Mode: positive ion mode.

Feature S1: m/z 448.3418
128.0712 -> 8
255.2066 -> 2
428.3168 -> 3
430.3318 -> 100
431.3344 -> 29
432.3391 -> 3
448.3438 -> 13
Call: The ion is C27H46NO4+. A better scan would help confirm this. Confidence 0.94. tR 3.7 min.
Fragment ions: m/z 430.3318 C27H44NO3+ (H2O lost); m/z 448.3438 precursor

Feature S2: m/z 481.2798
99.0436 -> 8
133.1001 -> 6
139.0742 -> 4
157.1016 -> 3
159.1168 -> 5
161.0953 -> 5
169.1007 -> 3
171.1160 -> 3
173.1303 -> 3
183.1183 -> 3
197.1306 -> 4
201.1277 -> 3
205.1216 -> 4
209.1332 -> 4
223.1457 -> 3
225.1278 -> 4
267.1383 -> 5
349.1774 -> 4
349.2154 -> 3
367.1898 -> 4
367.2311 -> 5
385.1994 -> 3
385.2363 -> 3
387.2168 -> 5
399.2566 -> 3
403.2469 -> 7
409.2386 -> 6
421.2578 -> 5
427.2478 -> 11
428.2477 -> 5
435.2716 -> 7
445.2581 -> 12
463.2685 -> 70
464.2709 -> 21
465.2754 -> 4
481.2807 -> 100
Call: Likely formula C26H40O8 ([M+H]+, ion C26H41O8+). Confidence 0.78. tR 3.8 min.
Fragment ions: m/z 99.0436 C5H7O2+; m/z 133.1001 C10H13+; m/z 139.0742 C8H11O2+; m/z 157.1016 C12H13+; m/z 159.1168 C12H15+; m/z 161.0953 C11H13O+; m/z 169.1007 C13H13+; m/z 171.1160 C13H15+; m/z 197.1306 C15H17+; m/z 201.1277 C14H17O+; m/z 205.1216 C13H17O2+; m/z 225.1278 C16H17O+; m/z 349.1774 C23H25O3+; m/z 349.2154 C24H29O2+; m/z 367.1898 C23H27O4+; m/z 367.2311 C17H35O8+; m/z 385.1994 C23H29O5+ (C3H12O3 lost); m/z 385.2363 C24H33O4+ (C2H8O4 lost); m/z 387.2168 C23H31O5+ (C3H10O3 lost); m/z 403.2469 C24H35O5+ (C2H6O3 lost); m/z 421.2578 C24H37O6+ (C2H4O2 lost); m/z 427.2478 C26H35O5+ (3 H2O lost); m/z 435.2716 C25H39O6+ (CH2O2 lost); m/z 445.2581 C26H37O6+ (2 H2O lost); m/z 463.2685 C26H39O7+ (H2O lost); m/z 481.2807 precursor

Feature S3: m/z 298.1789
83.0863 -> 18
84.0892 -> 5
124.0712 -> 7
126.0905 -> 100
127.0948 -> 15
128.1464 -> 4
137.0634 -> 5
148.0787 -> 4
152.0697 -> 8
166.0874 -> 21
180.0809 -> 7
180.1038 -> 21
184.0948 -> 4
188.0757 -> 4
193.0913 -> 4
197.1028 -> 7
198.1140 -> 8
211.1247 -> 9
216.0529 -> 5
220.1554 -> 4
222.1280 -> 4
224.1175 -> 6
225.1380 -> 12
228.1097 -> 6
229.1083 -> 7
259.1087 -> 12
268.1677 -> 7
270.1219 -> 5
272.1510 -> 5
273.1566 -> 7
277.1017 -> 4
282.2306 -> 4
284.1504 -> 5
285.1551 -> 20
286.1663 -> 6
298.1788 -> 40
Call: Ranked ion formulas (unconfirmed): C19H24NO2+ (score 0.33, explains 33%). tR 3.7 min.

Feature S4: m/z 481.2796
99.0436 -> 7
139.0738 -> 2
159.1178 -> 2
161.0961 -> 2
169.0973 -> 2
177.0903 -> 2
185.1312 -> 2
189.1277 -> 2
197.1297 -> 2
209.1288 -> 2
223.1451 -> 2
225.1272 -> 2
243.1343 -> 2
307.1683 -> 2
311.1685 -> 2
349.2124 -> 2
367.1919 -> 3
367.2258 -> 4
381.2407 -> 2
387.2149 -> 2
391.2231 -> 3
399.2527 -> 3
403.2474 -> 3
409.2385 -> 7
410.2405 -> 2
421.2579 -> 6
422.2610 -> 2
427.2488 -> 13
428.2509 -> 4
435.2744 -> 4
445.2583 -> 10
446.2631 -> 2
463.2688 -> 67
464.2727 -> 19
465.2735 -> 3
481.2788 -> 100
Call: Likely formula C26H40O8 ([M+H]+, ion C26H41O8+). Confidence 0.80. tR 3.8 min.
Fragment ions: m/z 99.0436 C5H7O2+; m/z 367.2258 C24H31O3+; m/z 391.2231 C26H31O3+ (H10O5 lost); m/z 399.2527 C25H35O4+ (CH6O4 lost); m/z 403.2474 C24H35O5+ (C2H6O3 lost); m/z 421.2579 C24H37O6+ (C2H4O2 lost); m/z 427.2488 C26H35O5+ (3 H2O lost); m/z 435.2744 C25H39O6+ (CH2O2 lost); m/z 445.2583 C26H37O6+ (2 H2O lost); m/z 463.2688 C26H39O7+ (H2O lost); m/z 481.2788 precursor

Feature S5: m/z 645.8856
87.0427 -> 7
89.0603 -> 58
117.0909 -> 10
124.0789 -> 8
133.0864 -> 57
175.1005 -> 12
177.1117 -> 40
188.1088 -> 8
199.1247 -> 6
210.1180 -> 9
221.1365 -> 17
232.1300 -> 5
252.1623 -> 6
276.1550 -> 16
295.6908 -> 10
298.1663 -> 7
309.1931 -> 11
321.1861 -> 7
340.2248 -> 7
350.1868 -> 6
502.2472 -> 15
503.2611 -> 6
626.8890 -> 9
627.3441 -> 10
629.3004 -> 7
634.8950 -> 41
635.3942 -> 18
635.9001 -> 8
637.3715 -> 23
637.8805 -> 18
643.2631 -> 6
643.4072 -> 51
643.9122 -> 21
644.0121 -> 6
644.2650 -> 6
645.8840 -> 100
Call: Small ions: 133.0864 C6H13O3+, 117.0909 C6H13O2+, 89.0603 C4H9O2+, 87.0427 C4H7O2+. tR 3.6 min.

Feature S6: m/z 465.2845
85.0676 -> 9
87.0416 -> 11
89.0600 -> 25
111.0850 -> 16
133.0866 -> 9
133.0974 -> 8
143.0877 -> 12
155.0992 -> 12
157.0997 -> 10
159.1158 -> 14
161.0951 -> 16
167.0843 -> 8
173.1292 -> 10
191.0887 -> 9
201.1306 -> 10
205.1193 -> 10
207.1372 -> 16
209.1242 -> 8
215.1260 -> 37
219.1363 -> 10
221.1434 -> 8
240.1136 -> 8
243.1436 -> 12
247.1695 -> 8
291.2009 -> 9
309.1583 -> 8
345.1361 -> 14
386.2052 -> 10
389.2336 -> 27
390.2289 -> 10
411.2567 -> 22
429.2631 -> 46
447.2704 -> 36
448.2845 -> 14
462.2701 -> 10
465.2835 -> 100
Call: Best ion formula, uncertain: C26H41O7+. tR 3.7 min.

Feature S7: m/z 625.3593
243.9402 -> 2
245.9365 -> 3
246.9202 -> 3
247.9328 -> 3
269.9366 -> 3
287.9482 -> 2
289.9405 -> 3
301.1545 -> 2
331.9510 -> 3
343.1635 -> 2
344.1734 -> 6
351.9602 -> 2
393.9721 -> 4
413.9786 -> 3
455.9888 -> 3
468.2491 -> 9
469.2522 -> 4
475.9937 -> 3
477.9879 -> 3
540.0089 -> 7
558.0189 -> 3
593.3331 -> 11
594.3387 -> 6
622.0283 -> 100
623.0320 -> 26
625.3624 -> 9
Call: The ion is C34H49N4O7+. A better scan would help confirm this. Some main peaks are unassigned, so the spectrum may be mixed. tR 3.7 min.

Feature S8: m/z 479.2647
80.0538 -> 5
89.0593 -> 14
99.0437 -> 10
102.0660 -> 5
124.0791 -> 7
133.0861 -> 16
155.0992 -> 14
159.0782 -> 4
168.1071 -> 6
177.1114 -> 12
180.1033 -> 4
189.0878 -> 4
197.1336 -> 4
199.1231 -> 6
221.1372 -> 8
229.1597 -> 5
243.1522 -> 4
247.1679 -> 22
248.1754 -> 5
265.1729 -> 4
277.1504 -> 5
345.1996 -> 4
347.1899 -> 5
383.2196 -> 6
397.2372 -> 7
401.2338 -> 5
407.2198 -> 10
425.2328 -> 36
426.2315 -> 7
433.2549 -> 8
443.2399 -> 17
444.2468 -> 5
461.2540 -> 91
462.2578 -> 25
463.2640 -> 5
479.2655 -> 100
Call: Likely formula C26H38O8 ([M+H]+, ion C26H39O8+). Confidence 0.88. tR 3.7 min.
Fragment ions: m/z 89.0593 C4H9O2+; m/z 99.0437 C5H7O2+; m/z 133.0861 C6H13O3+; m/z 177.1114 C8H17O4+; m/z 221.1372 C10H21O5+; m/z 247.1679 C16H23O2+; m/z 383.2196 C24H31O4+ (C2H8O4 lost); m/z 397.2372 C25H33O4+ (CH6O4 lost); m/z 407.2198 C26H31O4+ (H8O4 lost); m/z 425.2328 C26H33O5+ (3 H2O lost); m/z 433.2549 C25H37O6+ (CH2O2 lost); m/z 443.2399 C26H35O6+ (2 H2O lost); m/z 461.2540 C26H37O7+ (H2O lost); m/z 479.2655 precursor

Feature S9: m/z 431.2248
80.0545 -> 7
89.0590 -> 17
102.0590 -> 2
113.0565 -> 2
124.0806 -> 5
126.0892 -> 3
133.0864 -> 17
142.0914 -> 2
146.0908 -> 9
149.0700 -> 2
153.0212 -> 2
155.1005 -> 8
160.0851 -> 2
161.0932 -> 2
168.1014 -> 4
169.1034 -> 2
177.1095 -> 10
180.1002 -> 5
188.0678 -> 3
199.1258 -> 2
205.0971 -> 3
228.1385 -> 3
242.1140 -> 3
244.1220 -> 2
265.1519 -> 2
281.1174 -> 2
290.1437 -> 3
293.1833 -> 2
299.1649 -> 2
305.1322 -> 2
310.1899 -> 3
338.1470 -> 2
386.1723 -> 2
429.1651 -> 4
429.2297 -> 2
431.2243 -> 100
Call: Best ion formula, uncertain: C19H36NaO9+. Another ion of the same compound would help confirm this. tR 3.6 min.

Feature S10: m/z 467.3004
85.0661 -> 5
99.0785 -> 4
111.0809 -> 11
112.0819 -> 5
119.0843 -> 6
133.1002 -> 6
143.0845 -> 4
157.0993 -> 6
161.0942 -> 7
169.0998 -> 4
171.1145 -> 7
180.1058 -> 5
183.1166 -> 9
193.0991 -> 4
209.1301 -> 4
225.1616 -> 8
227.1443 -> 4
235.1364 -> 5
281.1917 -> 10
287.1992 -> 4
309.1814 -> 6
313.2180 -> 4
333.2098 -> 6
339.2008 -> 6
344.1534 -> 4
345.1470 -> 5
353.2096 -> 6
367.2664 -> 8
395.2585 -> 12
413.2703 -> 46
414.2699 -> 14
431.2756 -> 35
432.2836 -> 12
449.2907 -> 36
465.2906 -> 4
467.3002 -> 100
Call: Likely formula C26H42O7 ([M+H]+, ion C26H43O7+). Likely class: Steroids and steroid derivatives. Confidence 0.72. tR 3.8 min.
Fragment ions: m/z 111.0809 C7H11O+; m/z 119.0843 C9H11+; m/z 133.1002 C10H13+; m/z 143.0845 C11H11+; m/z 169.0998 C13H13+; m/z 183.1166 C14H15+; m/z 225.1616 C17H21+; m/z 287.1992 C19H27O2+; m/z 353.2096 C23H29O3+; m/z 367.2664 C18H39O7+; m/z 395.2585 C26H35O3+ (H8O4 lost); m/z 431.2756 C26H39O5+ (2 H2O lost); m/z 432.2836 C26H40O5+•; m/z 449.2907 C26H41O6+ (H2O lost); m/z 467.3002 precursor

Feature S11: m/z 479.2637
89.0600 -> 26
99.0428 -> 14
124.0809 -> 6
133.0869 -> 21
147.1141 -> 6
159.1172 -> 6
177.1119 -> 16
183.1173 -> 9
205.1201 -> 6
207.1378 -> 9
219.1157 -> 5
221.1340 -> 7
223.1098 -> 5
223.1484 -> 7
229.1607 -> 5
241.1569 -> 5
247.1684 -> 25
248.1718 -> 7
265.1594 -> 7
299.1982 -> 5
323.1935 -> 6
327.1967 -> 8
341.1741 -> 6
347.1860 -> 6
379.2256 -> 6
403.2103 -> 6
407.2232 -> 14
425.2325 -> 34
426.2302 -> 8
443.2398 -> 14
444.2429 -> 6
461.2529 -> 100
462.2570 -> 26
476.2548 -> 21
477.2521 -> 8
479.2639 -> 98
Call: Likely formula C26H38O8 ([M+H]+, ion C26H39O8+). Confidence 0.86. tR 3.7 min.
Fragment ions: m/z 89.0600 C4H9O2+; m/z 99.0428 C5H7O2+; m/z 159.1172 C12H15+; m/z 177.1119 C8H17O4+; m/z 183.1173 C14H15+; m/z 207.1378 C13H19O2+; m/z 219.1157 C17H15+; m/z 223.1098 C16H15O+; m/z 223.1484 C17H19+; m/z 241.1569 C17H21O+; m/z 247.1684 C16H23O2+; m/z 299.1982 C20H27O2+; m/z 347.1860 C20H27O5+; m/z 379.2256 C25H31O3+; m/z 403.2103 C23H31O6+ (C3H8O2 lost); m/z 425.2325 C26H33O5+ (3 H2O lost); m/z 443.2398 C26H35O6+ (2 H2O lost); m/z 461.2529 C26H37O7+ (H2O lost); m/z 479.2639 precursor

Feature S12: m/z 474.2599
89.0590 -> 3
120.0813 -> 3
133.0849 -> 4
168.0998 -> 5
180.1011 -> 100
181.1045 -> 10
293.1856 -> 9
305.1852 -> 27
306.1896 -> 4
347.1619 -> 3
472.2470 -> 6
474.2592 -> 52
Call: Ranked ion formulas (unconfirmed): C25H36N3O6+ (score 0.15, explains 81%). tR 3.6 min.

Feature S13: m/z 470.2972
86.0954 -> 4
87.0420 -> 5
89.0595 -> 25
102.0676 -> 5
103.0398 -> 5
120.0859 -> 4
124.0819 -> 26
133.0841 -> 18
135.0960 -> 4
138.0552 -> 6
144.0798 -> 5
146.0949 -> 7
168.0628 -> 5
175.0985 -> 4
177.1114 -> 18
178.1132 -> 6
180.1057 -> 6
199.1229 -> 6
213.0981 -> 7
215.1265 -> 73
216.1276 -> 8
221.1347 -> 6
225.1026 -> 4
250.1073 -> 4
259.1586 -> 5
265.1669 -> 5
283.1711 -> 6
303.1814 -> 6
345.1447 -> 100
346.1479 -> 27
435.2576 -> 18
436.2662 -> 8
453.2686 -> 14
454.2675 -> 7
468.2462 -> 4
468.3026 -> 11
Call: Best ion formula, uncertain: C21H44NO10+. A better scan would help confirm this. tR 3.7 min.

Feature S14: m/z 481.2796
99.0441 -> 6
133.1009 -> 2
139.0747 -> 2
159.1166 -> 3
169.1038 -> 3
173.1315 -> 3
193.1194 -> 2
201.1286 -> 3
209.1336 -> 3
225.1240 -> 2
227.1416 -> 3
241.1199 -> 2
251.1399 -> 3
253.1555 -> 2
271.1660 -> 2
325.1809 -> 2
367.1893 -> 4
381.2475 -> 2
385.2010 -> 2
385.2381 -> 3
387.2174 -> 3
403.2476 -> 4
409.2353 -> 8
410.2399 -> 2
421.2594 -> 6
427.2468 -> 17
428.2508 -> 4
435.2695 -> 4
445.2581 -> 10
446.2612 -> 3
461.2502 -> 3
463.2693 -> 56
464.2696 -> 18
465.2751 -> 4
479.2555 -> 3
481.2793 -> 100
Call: Likely formula C26H40O8 ([M+H]+, ion C26H41O8+). Confidence 0.79. tR 3.8 min.
Fragment ions: m/z 99.0441 C5H7O2+; m/z 139.0747 C8H11O2+; m/z 159.1166 C12H15+; m/z 173.1315 C13H17+; m/z 227.1416 C16H19O+; m/z 241.1199 C16H17O2+; m/z 367.1893 C23H27O4+; m/z 385.2381 C24H33O4+ (C2H8O4 lost); m/z 387.2174 C23H31O5+ (C3H10O3 lost); m/z 403.2476 C24H35O5+ (C2H6O3 lost); m/z 409.2353 C26H33O4+ (H8O4 lost); m/z 421.2594 C24H37O6+ (C2H4O2 lost); m/z 427.2468 C26H35O5+ (3 H2O lost); m/z 445.2581 C26H37O6+ (2 H2O lost); m/z 463.2693 C26H39O7+ (H2O lost); m/z 481.2793 precursor

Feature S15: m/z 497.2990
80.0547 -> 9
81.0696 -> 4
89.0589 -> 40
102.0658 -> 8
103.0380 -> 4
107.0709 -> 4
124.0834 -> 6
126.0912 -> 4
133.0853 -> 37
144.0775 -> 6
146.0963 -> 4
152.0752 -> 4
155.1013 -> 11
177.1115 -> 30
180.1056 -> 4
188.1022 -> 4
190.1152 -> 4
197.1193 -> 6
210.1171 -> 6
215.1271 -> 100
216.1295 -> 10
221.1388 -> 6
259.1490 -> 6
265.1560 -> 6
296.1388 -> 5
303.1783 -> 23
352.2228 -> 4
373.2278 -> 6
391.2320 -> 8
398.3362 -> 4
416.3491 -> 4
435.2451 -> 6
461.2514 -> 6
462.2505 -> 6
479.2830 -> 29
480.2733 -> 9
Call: Best ion formula, uncertain: C23H45O11+. A better scan would help confirm this. Confidence 0.70. tR 3.7 min.
Ranked candidates for C23H44O11 [M+H]+: 0.13 C#CCOCCOCCOCCOCCOCCOCCOCCOCCOCCOCCO; 0.87 other
Fragment ions: m/z 89.0589 C4H9O2+; m/z 107.0709 C4H11O3+; m/z 133.0853 C6H13O3+; m/z 177.1115 C8H17O4+; m/z 215.1271 C11H19O4+; m/z 221.1388 C10H21O5+; m/z 265.1560 C19H21O+; m/z 303.1783 C15H27O6+; m/z 391.2320 C19H35O8+; m/z 479.2830 C23H43O10+ (H2O lost)

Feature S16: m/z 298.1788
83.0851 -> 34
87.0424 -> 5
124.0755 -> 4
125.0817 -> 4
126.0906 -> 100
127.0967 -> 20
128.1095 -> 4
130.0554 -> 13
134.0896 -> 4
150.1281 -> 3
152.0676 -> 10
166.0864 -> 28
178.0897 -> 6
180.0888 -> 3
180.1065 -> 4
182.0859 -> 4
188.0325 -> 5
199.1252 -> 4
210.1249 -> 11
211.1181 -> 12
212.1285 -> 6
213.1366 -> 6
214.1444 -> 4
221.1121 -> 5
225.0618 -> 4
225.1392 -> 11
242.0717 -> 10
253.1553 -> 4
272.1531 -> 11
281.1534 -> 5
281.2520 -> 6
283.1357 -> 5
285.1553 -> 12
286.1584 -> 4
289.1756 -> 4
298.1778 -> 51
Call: Small ions: 83.0851 C6H11+. Ranked ion formulas (unconfirmed): C19H24NO2+ (score 0.30, explains 33%). tR 3.7 min.

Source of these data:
Organism: Homo sapiens
Mass spectrometer: maXis
Study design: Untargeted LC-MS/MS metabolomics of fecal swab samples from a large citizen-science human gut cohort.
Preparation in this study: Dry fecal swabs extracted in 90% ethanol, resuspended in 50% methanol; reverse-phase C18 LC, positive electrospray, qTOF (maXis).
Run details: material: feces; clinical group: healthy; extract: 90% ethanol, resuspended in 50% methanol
Dataset: AmericanGut3K dataset
Accession: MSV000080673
